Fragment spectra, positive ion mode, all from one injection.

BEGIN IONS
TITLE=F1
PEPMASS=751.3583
136.075 274 C8H10NO+
166.086 299 C9H12NO2+
169.133 279 C9H17N2O+
197.129 300 C10H17N2O2+
209.093 138
233.129 350
244.129 122
261.123 535
263.139 924
264.142 158
326.171 442
343.196 129
360.192 324
392.180 155
461.240 161
489.234 777
490.238 219
751.363 999 C38H51N6O10+ precursor
END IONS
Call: [M+H]+ of C38H50N6O10; probably CC(C)C(NC(=O)C1CCCN1C(=O)C(N)Cc1ccc(O)cc1)C(=O)NC(CCC(=O)O)C(=O)N1CCCC1C(=O)NC(Cc1ccccc1)C(=O)O or a near isomer. Class: Carboxylic acids and derivatives. tR 321 s.
Structure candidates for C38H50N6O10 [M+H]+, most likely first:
  CC(C)C(NC(=O)C1CCCN1C(=O)C(N)Cc1ccc(O)cc1)C(=O)NC(CCC(=O)O)C(=O)N1CCCC1C(=O)NC(Cc1ccccc1)C(=O)O: 0.77
  something else: 0.23

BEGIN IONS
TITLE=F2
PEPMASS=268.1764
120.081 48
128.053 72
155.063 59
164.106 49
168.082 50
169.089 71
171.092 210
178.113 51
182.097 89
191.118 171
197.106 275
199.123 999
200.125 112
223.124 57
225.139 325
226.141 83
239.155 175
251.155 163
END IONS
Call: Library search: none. Formula candidates: C17H22N3+ (72% of fragment height). tR 322 s.

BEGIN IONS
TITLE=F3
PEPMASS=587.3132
110.071 114 C5H8N3+
116.070 148 C5H10NO2+
120.080 158
127.085 170 C6H11N2O+
155.081 251 C7H11N2O2+
183.150 219 C10H19N2O+
211.143 194 C11H19N2O2+
215.139 155 C10H19N2O3+
217.133 119 C13H17N2O+
229.154 999 C11H21N2O3+
230.156 107
235.144 116 C13H19N2O2+
245.127 143 C14H17N2O2+
261.123 463
263.139 238
286.176 414
360.192 348
492.269 120 C25H38N3O7+ (loss of C4H5N3)
END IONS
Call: C29H43N6O7+; most likely C29H42N6O7 as [M+H]+. No structure assigned. Class: Polypeptides. A better scan would help confirm this. tR 323 s.

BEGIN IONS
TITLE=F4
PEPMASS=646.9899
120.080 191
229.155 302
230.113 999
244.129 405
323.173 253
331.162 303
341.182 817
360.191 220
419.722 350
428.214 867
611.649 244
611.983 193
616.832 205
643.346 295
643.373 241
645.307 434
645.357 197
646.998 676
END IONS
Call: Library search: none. No confident formula. tR 325 s.

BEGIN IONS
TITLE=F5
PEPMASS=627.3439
120.080 32
127.086 56 C6H11N2O+
155.081 184 C7H11N2O2+
217.133 164 C13H17N2O+
229.154 595 C11H21N2O3+
230.158 64
245.129 143
252.135 34
270.145 29
286.176 257
287.180 31
337.223 33
383.229 999
384.232 179
385.234 27
399.203 45 C21H27N4O4+
530.297 51 C27H40N5O6+ (loss of C5H7NO)
627.349 369 C32H47N6O7+ precursor
END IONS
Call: [M+H]+ of C32H46N6O7; probably Isoleucine, L-prolyl-phenylalanyl-prolylglycyl-prolyl-, CCC(C)C(NC(=O)C1CCCN1C(=O)CNC(=O)C1CCCN1C(=O)C(Cc1ccccc1)NC(=O)C1CCCN1)C(=O)O or a near isomer. Class: Polypeptides. tR 326 s.
Structure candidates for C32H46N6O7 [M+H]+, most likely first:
  Isoleucine, L-prolyl-phenylalanyl-prolylglycyl-prolyl-, CCC(C)C(NC(=O)C1CCCN1C(=O)CNC(=O)C1CCCN1C(=O)C(Cc1ccccc1)NC(=O)C1CCCN1)C(=O)O: 0.71
  CC(C)CC(NC(=O)C1CCCN1C(=O)CNC(=O)C1CCCN1C(=O)C(Cc1ccccc1)NC(=O)C1CCCN1)C(=O)O (in silico): 0.03
  something else: 0.26

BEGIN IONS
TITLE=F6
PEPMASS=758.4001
171.113 43 C8H15N2O2+
199.108 117 C9H15N2O3+
217.133 215 C13H17N2O+
227.103 287
228.106 32
229.118 73
245.128 140
247.129 52
268.165 109
326.171 34
344.181 999
345.185 171
387.239 42
415.234 45
491.250 55
588.302 369
589.305 122
758.405 175 C37H56N7O10+ precursor
END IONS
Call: C37H56N7O10+; most likely C37H55N7O10 as [M+H]+. No structure assigned. Class: Carboxylic acids and derivatives. tR 327 s.
Structure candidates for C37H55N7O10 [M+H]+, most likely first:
  CC(NC(=O)C(N)C(C)C)C(=O)N1CCCC1C(=O)NC(Cc1ccccc1)C(=O)N1CCCC1C(=O)NC(CCC(=O)O)C(=O)NC(C(=O)O)C(C)C (in silico): 0.22
  something else: 0.78

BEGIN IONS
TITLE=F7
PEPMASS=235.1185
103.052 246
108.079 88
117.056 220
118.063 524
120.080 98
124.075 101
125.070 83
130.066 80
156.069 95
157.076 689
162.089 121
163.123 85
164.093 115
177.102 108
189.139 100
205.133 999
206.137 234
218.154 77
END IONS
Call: Tentative composition C16H15N2+. A better scan would help confirm this. tR 328 s.

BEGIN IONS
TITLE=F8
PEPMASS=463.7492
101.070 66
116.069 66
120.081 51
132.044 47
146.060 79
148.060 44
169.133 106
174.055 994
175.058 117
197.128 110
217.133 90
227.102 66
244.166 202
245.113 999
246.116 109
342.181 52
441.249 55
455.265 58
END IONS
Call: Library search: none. No confident formula. Small ions: 116.069 C5H10NO2+, 101.070 C4H9N2O+. tR 329 s.

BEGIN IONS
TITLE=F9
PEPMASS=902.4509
120.080 184
167.081 88 C8H11N2O2+
184.109 101
212.103 429 C9H14N3O3+
229.155 999
230.159 125
244.129 225
245.124 114
332.124 89
344.182 143
350.135 250
360.193 104
428.215 109
435.224 91
440.251 738
441.253 246
674.316 88
902.454 283 C42H64N9O13+ precursor
END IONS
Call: C42H64N9O13+; most likely C42H63N9O13 as [M+H]+. No structure assigned. tR 329 s.
Structure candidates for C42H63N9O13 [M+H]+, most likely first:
  CCC(C)C(NC(=O)C1CCCN1C(=O)C(CC(N)=O)NC(=O)C1CCCN1C(=O)C(NC(=O)C(CC(=O)O)NC(=O)C(CO)NC(=O)C(N)Cc1ccccc1)C(C)CC)C(=O)O: 0.14
  something else: 0.86

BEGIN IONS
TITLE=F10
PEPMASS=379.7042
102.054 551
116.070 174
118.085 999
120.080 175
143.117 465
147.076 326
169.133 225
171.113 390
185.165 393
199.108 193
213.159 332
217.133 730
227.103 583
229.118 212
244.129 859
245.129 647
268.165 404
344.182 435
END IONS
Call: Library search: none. No confident formula. Small ions: 118.085 C5H12NO2+, 116.070 C5H10NO2+, 102.054 C4H8NO2+. tR 332 s.

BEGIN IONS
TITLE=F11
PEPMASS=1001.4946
120.080 81
155.081 149 C7H11N2O2+
183.149 96 C10H19N2O+
229.154 162 C11H21N2O3+
230.113 351
233.128 83 C13H17N2O2+
245.128 66
252.134 116
261.124 136
337.223 392
338.225 86
365.218 399
366.220 75
530.296 92
594.323 482
595.327 137
772.397 117
1001.499 999 C50H69N10O12+ precursor
END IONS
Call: Tentatively CCC(C)C(NC(=O)C1CCCN1C(=O)CNC(=O)C1CCCN1C(=O)C(Cc1ccccc1)NC(=O)C1CCCN1C(=O)C(N)Cc1ccc(O)cc1)C(=O)N1CCCC1C(=O)NC(CC(N)=O)C(=O)O or a related isomer (C50H68N10O12, [M+H]+). Class: Carboxylic acids and derivatives. tR 334 s.
Structure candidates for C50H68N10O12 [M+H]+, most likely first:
  CCC(C)C(NC(=O)C1CCCN1C(=O)CNC(=O)C1CCCN1C(=O)C(Cc1ccccc1)NC(=O)C1CCCN1C(=O)C(N)Cc1ccc(O)cc1)C(=O)N1CCCC1C(=O)NC(CC(N)=O)C(=O)O: 0.38
  something else: 0.62

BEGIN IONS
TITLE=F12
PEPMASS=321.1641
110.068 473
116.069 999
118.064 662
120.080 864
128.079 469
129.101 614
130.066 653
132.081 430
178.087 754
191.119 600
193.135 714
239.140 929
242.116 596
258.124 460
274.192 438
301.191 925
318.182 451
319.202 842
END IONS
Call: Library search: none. No confident formula. Small ions: 116.069 C5H10NO2+. tR 336 s.

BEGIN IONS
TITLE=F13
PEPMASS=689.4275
110.070 264 C5H8N3+
127.086 67 C6H11N2O+
155.081 96 C7H11N2O2+
183.149 150 C10H19N2O+
211.144 130 C11H19N2O2+
215.139 295 C10H19N2O3+
223.155 349
229.155 999
230.158 125
251.150 493
272.160 132
439.292 241
461.286 130
478.265 105 C23H36N5O6+
641.376 72 C32H49N8O6+ (loss of C2H8O)
685.366 172
686.367 103
689.432 435 C34H57N8O7+ precursor
END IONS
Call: Tentatively CC(C)CC(N)C(=O)NC(Cc1cnc[nH]1)C(=O)NC(CC(C)C)C(=O)N1CCCC1C(=O)NC(CC(C)C)C(=O)N1CCCC1C(=O)O or a related isomer (C34H56N8O7, [M+H]+). tR 339 s.

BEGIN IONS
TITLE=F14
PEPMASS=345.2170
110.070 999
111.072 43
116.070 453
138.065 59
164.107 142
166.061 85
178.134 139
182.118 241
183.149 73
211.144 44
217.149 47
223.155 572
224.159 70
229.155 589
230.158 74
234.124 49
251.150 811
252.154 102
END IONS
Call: Likely magnesium adduct ion: MgC13H34N2O5Na+. tR 339 s.

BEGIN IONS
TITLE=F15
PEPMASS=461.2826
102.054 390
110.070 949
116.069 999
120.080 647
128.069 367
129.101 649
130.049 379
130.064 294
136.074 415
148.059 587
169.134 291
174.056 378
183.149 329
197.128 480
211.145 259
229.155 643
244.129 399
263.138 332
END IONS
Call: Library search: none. Formula candidates: C22H41N2O8+ (100% of fragment height). Small ions: 116.069 C5H10NO2+, 102.054 C4H8NO2+. tR 340 s.

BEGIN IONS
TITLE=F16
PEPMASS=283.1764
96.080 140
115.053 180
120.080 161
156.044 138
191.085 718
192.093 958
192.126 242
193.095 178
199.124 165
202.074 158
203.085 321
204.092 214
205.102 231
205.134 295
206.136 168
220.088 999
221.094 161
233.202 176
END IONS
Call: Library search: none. Formula candidates: C18H23N2O+ (64% of fragment height). tR 341 s.

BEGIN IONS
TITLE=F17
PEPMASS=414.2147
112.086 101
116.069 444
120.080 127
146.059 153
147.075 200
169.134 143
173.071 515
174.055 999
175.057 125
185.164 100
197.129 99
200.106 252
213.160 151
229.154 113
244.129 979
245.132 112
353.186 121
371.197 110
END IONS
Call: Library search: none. No confident formula. Small ions: 169.134 C9H17N2O+, 116.069 C5H10NO2+. tR 343 s.

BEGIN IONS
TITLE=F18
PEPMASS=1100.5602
183.149 66 C10H19N2O+
217.134 103 C13H17N2O+
230.113 276
245.129 109
252.134 82
263.139 97
337.223 414
338.227 73
360.192 71
365.218 515
366.221 97
594.324 999
595.327 301
609.339 121
838.440 253
839.444 115
871.464 95
1100.564 710 C55H78N11O13+ precursor
END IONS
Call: Composition C55H78N11O13+; not identified further. Class: Carboxylic acids and derivatives. tR 343 s.

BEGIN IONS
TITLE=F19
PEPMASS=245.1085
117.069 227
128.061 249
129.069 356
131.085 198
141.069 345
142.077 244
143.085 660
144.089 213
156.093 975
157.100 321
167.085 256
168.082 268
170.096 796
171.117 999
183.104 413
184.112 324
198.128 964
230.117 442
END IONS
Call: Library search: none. Formula candidates: C14H17N2S+ (88% of fragment height). If right, neutral C14H16N2S, [M+H]+. If C14H17N2S+: fragments: 198.128 C14H16N+, 184.112 C13H14N+, 171.117 C13H15+, 170.096 C12H12N+, 168.082 C9H14NS+, 167.085 C13H11+, 157.100 C12H13+, 143.085 C11H11+, 141.069 C11H9+, 131.085 C10H11+, 129.069 C10H9+, 117.069 C9H9+. tR 344 s.

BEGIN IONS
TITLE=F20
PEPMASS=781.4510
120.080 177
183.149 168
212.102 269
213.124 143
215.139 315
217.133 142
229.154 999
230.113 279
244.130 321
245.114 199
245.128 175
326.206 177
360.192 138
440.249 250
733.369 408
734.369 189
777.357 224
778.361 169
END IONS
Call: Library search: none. No confident formula. tR 346 s.

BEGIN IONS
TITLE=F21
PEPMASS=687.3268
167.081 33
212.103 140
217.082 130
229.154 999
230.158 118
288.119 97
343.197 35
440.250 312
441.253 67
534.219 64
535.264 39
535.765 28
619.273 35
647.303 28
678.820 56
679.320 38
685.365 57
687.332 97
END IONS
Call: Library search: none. No confident formula. tR 348 s.

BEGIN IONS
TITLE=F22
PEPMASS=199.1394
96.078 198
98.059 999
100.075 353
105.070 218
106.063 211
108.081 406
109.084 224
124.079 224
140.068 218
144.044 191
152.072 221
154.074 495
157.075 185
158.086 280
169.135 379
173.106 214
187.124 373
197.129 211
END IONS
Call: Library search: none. No confident formula. Losses from the precursor: C3H9N to 140.068. tR 351 s.

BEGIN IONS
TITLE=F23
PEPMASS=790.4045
120.080 193
127.086 47 C6H11N2O+
136.075 146 C8H10NO+
155.081 174 C7H11N2O2+
217.133 77 C13H17N2O+
229.155 698
230.158 80
233.128 204 C13H17N2O2+
245.128 90 C14H17N2O2+
261.124 223
286.176 316
383.229 928
384.232 198
408.192 80
505.244 47
530.297 113
562.266 47
790.410 999 C41H56N7O9+ precursor
END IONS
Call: [M+H]+ of C41H55N7O9; probably CCC(C)C(NC(=O)C1CCCN1C(=O)CNC(=O)C1CCCN1C(=O)C(Cc1ccccc1)NC(=O)C1CCCN1C(=O)C(N)Cc1ccc(O)cc1)C(=O)O or a near isomer. tR 353 s.
Structure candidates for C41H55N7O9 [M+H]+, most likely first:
  CCC(C)C(NC(=O)C1CCCN1C(=O)CNC(=O)C1CCCN1C(=O)C(Cc1ccccc1)NC(=O)C1CCCN1C(=O)C(N)Cc1ccc(O)cc1)C(=O)O: 0.73
  something else: 0.27

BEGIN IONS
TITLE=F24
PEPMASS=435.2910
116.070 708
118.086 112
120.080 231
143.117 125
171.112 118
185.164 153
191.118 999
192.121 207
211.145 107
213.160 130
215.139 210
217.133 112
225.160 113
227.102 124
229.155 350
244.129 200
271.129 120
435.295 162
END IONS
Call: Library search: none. No confident formula. Small ions: 118.086 C5H12NO2+, 116.070 C5H10NO2+. tR 355 s.

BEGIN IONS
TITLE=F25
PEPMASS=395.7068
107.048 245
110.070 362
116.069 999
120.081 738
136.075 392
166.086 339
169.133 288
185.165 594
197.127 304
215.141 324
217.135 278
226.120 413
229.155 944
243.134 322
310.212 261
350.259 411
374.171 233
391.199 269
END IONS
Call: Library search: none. No confident formula. Small ions: 116.069 C5H10NO2+. tR 355 s.

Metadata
Species: Photorhabdus or Xenorhabdus
Acquired on: impact
Preparation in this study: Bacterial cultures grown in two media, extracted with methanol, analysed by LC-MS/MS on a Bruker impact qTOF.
Method: Bruker impact qTOF LC-MS/MS
Material: bacterial culture extract
Extract: methanol
Data set: PhotoXeno Thai screen
